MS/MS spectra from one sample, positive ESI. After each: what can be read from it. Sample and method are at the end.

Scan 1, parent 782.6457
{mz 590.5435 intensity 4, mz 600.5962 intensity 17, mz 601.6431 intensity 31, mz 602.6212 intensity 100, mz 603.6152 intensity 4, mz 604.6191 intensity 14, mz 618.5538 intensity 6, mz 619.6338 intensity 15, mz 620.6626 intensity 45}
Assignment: Tentative composition C46H88NO8+. This scan alone may not settle the call. Elutes at 3488 s.

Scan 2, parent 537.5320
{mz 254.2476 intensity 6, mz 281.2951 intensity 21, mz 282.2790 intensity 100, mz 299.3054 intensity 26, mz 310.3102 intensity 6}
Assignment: [M+H]+ of C34H68N2O2; a weak lead is N-[2-(hexadecanoylamino)ethyl]hexadecanamide, CCCCCCCCCCCCCCCC(=O)NCCNC(=O)CCCCCCCCCCCCCCC or something close to it. Likely class: Fatty Acyls. Confidence 0.57. Elutes at 3416 s.
Fragment ions: m/z 310.3102 C20H40NO+; m/z 299.3054 C18H39N2O+; m/z 282.2790 C18H36NO+; m/z 281.2951 C18H37N2+; m/z 254.2476 C16H32NO+
Structure candidates for C34H68N2O2 [M+H]+, most likely first: N-[2-(hexadecanoylamino)ethyl]hexadecanamide, CCCCCCCCCCCCCCCC(=O)NCCNC(=O)CCCCCCCCCCCCCCC (57%); CCCCCCCCCCCCCCCCCC(=O)NCCNC(=O)CCCCCCCCCCCCC (in silico) (4%); other (39%)

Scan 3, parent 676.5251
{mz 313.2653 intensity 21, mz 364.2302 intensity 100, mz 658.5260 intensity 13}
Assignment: The ion is C37H75NO7P+. This scan alone may not settle the call. Confidence 0.93. Elutes at 3399 s.

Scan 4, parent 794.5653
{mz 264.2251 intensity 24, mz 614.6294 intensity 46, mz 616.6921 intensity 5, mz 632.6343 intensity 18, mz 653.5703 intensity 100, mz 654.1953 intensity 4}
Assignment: Tentative composition C45H81NO8P+. This scan alone may not settle the call. Elutes at 3439 s.

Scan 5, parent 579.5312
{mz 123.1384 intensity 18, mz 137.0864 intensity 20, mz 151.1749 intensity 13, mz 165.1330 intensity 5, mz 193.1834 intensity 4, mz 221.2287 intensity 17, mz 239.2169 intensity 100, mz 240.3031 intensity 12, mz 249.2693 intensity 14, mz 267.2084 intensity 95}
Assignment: The ion is C37H71O4+. This scan alone may not settle the call. Elutes at 3466 s.

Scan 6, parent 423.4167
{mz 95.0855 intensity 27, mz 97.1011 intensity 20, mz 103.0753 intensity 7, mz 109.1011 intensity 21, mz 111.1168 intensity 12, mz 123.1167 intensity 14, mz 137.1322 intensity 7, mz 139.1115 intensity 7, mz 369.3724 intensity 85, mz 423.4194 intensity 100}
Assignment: Tentative formulas, best first: C28H55O2+, score 0.70. If C28H55O2+: fragment formulas: 369.3724 C24H49O2+, 139.1115 C9H15O+, 137.1322 C10H17+, 123.1167 C9H15+, 111.1168 C8H15+, 109.1011 C8H13+, 103.0753 C5H11O2+, 97.1011 C7H13+, 95.0855 C7H11+. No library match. Elutes at 3452 s.

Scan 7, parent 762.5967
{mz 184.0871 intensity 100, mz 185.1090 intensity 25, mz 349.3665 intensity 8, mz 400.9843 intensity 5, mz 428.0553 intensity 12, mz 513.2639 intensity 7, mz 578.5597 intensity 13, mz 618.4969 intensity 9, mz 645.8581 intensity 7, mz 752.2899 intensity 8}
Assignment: Likely formula C42H85NO8P ([M]+, ion C42H85NO8P+). Confidence 0.71. Elutes at 3448 s.
Fragment ions: m/z 184.0871 C13H12O+•

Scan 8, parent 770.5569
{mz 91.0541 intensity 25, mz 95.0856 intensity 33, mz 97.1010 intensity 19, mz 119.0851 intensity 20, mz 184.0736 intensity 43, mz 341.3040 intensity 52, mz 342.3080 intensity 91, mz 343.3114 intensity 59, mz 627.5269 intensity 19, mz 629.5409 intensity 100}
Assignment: Precursor loses C2H8NO4P to 629.5409. Small ions: 119.0851 C9H11+, 97.1010 C7H13+, 95.0856 C7H11+, 91.0541 C7H7+. Often a marker: 91.0541 (benzyl or tropylium); isomers are possible. No formula scored well. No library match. Elutes at 3369 s.

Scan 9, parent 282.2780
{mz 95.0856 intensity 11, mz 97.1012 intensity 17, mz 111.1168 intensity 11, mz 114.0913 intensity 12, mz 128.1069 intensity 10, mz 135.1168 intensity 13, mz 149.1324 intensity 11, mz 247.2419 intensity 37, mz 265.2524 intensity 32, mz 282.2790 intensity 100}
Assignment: Tentatively the lipid FA 18:1 amide (C18H35NO, [M+H]+). Confidence 0.53. Elutes at 3399 s.
Fragment ions: m/z 282.2790 precursor; m/z 265.2524 C18H33O+ loss of NH3; m/z 247.2419 C18H31+ loss of H2O + NH3; m/z 149.1324 C11H17+; m/z 135.1168 C10H15+; m/z 128.1069 C7H14NO+; m/z 114.0913 C6H12NO+; m/z 111.1168 C8H15+; m/z 97.1012 C7H13+; m/z 95.0856 C7H11+

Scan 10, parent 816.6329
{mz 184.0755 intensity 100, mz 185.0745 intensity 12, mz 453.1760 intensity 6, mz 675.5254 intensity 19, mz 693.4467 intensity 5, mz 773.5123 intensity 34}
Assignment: Tentatively the lipid PC 38:2 (C46H88NO8P, [M+H]+). What was isolated is the M+2 isotope of that ion. Confidence 0.52. Elutes at 3445 s.

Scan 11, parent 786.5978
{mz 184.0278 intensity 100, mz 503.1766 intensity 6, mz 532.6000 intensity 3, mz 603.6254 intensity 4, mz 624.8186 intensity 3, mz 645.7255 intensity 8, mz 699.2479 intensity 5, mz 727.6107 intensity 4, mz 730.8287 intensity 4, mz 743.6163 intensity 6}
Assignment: Tentative composition C44H85NO8P+. Confidence 0.78. Elutes at 3390 s.
Fragment ions: m/z 184.0278 C8H9O3P+•

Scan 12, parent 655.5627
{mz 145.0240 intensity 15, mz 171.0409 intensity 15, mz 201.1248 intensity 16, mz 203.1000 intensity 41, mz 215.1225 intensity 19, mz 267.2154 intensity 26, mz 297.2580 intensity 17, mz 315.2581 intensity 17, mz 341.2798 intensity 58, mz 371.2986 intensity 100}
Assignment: The ion is C43H75O4+. This scan alone may not settle the call. Much of the strong signal is not assigned to this ion. Elutes at 3469 s.

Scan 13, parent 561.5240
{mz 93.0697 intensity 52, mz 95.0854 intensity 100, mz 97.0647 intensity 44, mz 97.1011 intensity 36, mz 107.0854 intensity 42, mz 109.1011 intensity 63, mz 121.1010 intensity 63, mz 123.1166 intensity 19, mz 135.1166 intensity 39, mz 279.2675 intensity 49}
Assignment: Likely formula C37H68O3 ([M+H]+, ion C37H69O3+). Confidence 0.80. Elutes at 3437 s.
Fragment ions: m/z 279.2675 C19H35O+; m/z 135.1166 C10H15+; m/z 123.1166 C9H15+; m/z 121.1010 C9H13+; m/z 109.1011 C8H13+; m/z 107.0854 C8H11+; m/z 97.1011 C7H13+; m/z 97.0647 C6H9O+; m/z 95.0854 C7H11+; m/z 93.0697 C7H9+

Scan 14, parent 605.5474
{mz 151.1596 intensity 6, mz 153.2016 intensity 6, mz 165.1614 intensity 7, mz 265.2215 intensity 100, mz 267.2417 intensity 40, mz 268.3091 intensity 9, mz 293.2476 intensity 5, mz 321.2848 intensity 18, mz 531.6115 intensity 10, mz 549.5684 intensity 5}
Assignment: The ion is C39H73O4+. This scan alone may not settle the call. Elutes at 3488 s.

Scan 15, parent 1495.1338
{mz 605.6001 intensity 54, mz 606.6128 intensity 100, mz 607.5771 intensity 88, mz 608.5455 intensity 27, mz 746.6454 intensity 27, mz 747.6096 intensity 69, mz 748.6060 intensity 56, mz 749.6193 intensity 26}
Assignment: Tentative composition C86H162NO14P2+. This ion alone may not settle the call. Much of the strong signal is not assigned to this ion. Elutes at 3486 s.

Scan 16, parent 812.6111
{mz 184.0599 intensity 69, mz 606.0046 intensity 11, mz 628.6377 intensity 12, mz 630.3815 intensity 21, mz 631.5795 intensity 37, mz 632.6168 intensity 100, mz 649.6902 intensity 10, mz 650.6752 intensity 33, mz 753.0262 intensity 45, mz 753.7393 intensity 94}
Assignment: Tentative composition C46H87NO8P+. This scan alone may not settle the call. Elutes at 3431 s.

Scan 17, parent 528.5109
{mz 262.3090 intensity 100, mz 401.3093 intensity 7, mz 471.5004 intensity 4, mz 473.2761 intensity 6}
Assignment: Tentative composition C36H66NO+. This ion alone may not settle the call. Elutes at 3367 s.

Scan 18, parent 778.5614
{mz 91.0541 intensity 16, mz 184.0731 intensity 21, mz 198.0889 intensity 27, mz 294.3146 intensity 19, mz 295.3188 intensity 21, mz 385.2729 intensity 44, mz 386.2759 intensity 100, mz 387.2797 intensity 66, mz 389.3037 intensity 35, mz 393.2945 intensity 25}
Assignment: Small ions: 91.0541 C7H7+. Often a marker: 91.0541 (benzyl or tropylium); isomers are possible. No formula scored well. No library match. Elutes at 3412 s.

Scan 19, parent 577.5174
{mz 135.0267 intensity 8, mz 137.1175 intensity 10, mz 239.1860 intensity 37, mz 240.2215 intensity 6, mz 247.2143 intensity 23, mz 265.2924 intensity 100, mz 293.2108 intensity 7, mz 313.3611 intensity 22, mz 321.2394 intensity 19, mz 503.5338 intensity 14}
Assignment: The ion is C37H69O4+. This scan alone may not settle the call. Elutes at 3396 s.

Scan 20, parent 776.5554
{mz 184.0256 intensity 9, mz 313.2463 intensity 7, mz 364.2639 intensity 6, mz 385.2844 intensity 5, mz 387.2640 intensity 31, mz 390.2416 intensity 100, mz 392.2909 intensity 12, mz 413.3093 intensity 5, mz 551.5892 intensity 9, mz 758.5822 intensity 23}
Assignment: Probably PE 40:5, C45H80NO8P, as [M+H-H2O]+. Confidence 0.71. Elutes at 3382 s.
Fragment ions: m/z 392.2909 C20H43NO4P+; m/z 387.2640 C21H40O4P+; m/z 364.2639 C25H34NO+

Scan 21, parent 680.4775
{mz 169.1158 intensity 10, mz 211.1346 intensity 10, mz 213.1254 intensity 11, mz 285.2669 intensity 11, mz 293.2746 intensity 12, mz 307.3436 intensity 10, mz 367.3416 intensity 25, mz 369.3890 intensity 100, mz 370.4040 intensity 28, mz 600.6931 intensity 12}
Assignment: The ion is C42H67NO4P+. This ion alone may not settle the call. Elutes at 3489 s.

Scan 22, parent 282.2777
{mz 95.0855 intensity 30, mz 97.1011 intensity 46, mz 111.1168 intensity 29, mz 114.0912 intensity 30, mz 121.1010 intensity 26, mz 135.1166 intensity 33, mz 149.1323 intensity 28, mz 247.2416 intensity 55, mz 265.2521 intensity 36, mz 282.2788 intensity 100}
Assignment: Tentatively the lipid FA 18:1 amide (C18H35NO, [M+H]+). Confidence 0.53. Elutes at 3463 s.
Fragment ions: m/z 282.2788 precursor; m/z 265.2521 C18H33O+ loss of NH3; m/z 247.2416 C18H31+ loss of H2O + NH3; m/z 149.1323 C11H17+; m/z 135.1166 C10H15+; m/z 121.1010 C9H13+; m/z 114.0912 C6H12NO+; m/z 111.1168 C8H15+; m/z 97.1011 C7H13+; m/z 95.0855 C7H11+

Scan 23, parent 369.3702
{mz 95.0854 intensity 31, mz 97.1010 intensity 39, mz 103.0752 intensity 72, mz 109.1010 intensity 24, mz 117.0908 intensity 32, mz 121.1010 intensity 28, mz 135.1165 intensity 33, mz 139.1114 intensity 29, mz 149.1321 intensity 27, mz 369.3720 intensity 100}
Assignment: Tentative composition C24H49O2+. Confidence 0.89. Elutes at 3452 s.
Fragment ions: m/z 369.3720 precursor; m/z 149.1321 C11H17+; m/z 139.1114 C9H15O+; m/z 135.1165 C10H15+; m/z 121.1010 C9H13+; m/z 117.0908 C6H13O2+; m/z 109.1010 C8H13+; m/z 103.0752 C5H11O2+; m/z 97.1010 C7H13+; m/z 95.0854 C7H11+

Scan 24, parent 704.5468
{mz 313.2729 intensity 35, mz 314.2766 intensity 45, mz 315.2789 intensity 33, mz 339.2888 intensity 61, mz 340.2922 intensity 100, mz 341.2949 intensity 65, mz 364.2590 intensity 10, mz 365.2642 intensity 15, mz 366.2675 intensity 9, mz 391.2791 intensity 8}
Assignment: No formula scored well. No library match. Elutes at 3430 s.

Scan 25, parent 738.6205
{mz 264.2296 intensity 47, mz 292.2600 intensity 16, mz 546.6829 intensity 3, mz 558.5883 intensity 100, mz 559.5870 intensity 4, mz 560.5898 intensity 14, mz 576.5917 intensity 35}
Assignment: The ion is C44H84NO7+. This scan alone may not settle the call. Much of the strong signal is not assigned to this ion. Elutes at 3486 s.

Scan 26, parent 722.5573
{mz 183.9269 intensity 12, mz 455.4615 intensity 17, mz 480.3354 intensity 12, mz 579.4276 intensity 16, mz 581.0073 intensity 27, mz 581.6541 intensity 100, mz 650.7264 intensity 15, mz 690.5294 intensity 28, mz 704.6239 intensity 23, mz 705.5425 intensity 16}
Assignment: Tentative composition C39H79NO8P+. What was isolated is the M+2 isotope of that ion. Elutes at 3466 s.

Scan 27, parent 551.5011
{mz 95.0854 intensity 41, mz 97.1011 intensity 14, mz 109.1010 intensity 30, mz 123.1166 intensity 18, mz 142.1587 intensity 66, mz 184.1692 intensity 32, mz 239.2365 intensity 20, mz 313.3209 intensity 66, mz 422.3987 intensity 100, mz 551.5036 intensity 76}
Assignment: Tentative composition C35H67O4+. This scan alone may not settle the call. Much of the strong signal is not assigned to this ion. Elutes at 3382 s.

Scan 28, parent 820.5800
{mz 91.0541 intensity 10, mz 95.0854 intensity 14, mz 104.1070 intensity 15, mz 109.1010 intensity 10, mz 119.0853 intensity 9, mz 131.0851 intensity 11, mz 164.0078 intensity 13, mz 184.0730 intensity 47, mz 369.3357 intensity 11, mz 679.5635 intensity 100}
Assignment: The ion is C47H83NO8P+. Likely class: Glycerophospholipids. Confidence 0.98. Elutes at 3489 s.
Fragment ions: m/z 369.3357 C23H45O3+; m/z 184.0730 C5H15NO4P+; m/z 131.0851 C10H11+; m/z 119.0853 C9H11+; m/z 109.1010 C8H13+; m/z 104.1070 C5H14NO+; m/z 95.0854 C7H11+; m/z 91.0541 C7H7+

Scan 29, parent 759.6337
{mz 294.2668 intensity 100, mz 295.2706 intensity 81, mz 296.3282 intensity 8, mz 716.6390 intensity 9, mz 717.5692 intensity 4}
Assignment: Likely formula C43H87N2O6P ([M+H]+, ion C43H88N2O6P+). This scan alone may not settle the call. Confidence 0.93. Elutes at 3413 s.

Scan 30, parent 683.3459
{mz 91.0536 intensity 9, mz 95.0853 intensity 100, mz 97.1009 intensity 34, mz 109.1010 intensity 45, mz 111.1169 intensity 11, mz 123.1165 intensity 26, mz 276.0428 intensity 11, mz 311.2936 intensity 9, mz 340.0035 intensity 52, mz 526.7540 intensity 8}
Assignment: Small ions: 123.1165 C9H15+, 111.1169 C8H15+, 109.1010 C8H13+, 97.1009 C7H13+, 95.0853 C7H11+, 91.0536 C7H7+. No formula scored well. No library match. Elutes at 3456 s.

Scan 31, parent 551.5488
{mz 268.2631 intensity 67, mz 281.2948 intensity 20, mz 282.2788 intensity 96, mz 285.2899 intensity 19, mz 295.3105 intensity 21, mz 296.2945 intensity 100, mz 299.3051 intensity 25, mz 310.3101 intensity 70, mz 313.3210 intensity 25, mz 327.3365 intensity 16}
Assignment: [M+H]+ of C35H70N2O2; a weak lead is N-[2-(hexadecanoylamino)ethyl]heptadecanamide, CCCCCCCCCCCCCCCCC(=O)NCCNC(=O)CCCCCCCCCCCCCCC or something close to it. Confidence 0.57. Elutes at 3474 s.
Fragment ions: m/z 327.3365 C20H43N2O+; m/z 313.3210 C19H41N2O+; m/z 310.3101 C20H40NO+; m/z 299.3051 C18H39N2O+; m/z 296.2945 C19H38NO+; m/z 295.3105 C19H39N2+; m/z 285.2899 C17H37N2O+; m/z 282.2788 C18H36NO+; m/z 281.2948 C18H37N2+; m/z 268.2631 C17H34NO+
Structure candidates for C35H70N2O2 [M+H]+, most likely first: N-[2-(hexadecanoylamino)ethyl]heptadecanamide, CCCCCCCCCCCCCCCCC(=O)NCCNC(=O)CCCCCCCCCCCCCCC (57%); N-[3-(hexadecanoylamino)propyl]hexadecanamide, CCCCCCCCCCCCCCCC(=O)NCCCNC(=O)CCCCCCCCCCCCCCC (8%); other (35%)

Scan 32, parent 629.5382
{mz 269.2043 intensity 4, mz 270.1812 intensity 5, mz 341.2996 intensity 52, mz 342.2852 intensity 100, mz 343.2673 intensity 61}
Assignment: Tentative composition C41H71O4+. What was isolated is the M+2 isotope of that ion. Elutes at 3372 s.

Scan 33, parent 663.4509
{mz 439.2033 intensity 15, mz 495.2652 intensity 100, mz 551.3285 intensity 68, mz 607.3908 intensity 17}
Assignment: Likely Tris(2,4-di-tert-butylphenyl)phosphate, CC(C)(C)c1ccc(OP(=O)(Oc2ccc(C(C)(C)C)cc2C(C)(C)C)Oc2ccc(C(C)(C)C)cc2C(C)(C)C)c(C(C)(C)C)c1 (C42H63O4P, [M+H]+). Likely class: Organic phosphoric acids and derivatives. Confidence 0.80. Elutes at 3488 s.
Fragment ions: m/z 607.3908 C38H56O4P+ loss of C4H8; m/z 551.3285 C34H48O4P+; m/z 495.2652 C30H40O4P+; m/z 439.2033 C26H32O4P+
Structure candidates for C42H63O4P [M+H]+, most likely first: Tris(2,4-di-tert-butylphenyl)phosphate, CC(C)(C)c1ccc(OP(=O)(Oc2ccc(C(C)(C)C)cc2C(C)(C)C)Oc2ccc(C(C)(C)C)cc2C(C)(C)C)c(C(C)(C)C)c1 (80%); tris(3,5-ditert-butylphenyl) phosphate, CC(C)(C)c1cc(OP(=O)(Oc2cc(C(C)(C)C)cc(C(C)(C)C)c2)Oc2cc(C(C)(C)C)cc(C(C)(C)C)c2)cc(C(C)(C)C)c1 (4%); other (16%)

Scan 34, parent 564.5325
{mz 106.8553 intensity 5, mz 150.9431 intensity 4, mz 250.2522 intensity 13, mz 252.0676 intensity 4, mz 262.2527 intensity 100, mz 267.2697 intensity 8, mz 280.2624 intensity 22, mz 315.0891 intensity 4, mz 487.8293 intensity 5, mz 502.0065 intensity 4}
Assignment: Tentatively the lipid Cer 36:2;O2 (C36H69NO3, [M+H]+). Confidence 0.63. Elutes at 3360 s.
Fragment ions: m/z 280.2624 C18H34NO+; m/z 262.2527 C18H32N+; m/z 250.2522 C17H32N+

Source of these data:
Organism or sample type: Mus musculus
Acquired on: LTQ Orbitrap Velos
Preparation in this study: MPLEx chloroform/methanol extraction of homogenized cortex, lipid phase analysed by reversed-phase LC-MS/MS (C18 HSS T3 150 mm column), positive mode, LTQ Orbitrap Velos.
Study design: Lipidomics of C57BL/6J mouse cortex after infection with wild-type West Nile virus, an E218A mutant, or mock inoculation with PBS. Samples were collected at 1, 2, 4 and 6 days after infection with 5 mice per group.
Time: 6 days
Method: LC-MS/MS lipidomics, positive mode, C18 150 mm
Treatment: mock (PBS)
Extract: MPLEx chloroform/methanol, lipid phase
Strain: C57BL/6J
Material: brain cortex
Title: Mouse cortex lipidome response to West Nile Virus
Keywords: omics, lipidomics, WNV
